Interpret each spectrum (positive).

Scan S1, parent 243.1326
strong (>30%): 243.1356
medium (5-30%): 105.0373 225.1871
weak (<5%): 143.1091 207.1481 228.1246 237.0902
Best ion formula, uncertain: C14H20NaO2+. This ion alone may not settle the call. It comes off at 342 s.

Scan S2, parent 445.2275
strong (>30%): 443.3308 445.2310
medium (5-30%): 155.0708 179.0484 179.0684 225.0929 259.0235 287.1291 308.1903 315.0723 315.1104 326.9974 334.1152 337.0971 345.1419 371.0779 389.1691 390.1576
Best ion formula, uncertain: C20H39NaO7P+. This ion alone may not settle the call. It comes off at 553 s.

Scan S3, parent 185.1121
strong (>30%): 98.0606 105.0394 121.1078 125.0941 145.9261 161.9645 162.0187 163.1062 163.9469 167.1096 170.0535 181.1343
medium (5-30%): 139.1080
Neutral losses: CH2O2 to 139.1080. No formula scored well. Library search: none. It comes off at 180 s.

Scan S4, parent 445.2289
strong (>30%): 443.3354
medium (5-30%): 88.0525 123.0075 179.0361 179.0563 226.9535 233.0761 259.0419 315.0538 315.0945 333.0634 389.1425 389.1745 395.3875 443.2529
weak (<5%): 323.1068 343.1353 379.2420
Best ion formula, uncertain: C20H39NaO7P+. This ion alone may not settle the call. It comes off at 405 s.

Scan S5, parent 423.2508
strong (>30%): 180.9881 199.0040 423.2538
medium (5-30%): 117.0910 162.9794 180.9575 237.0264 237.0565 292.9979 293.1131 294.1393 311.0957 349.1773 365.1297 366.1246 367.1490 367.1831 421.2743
Best ion formula, uncertain: C20H40O7P+. It comes off at 404 s.

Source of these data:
Instrument: maXis
Method: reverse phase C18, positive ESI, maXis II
Run type: blank
Data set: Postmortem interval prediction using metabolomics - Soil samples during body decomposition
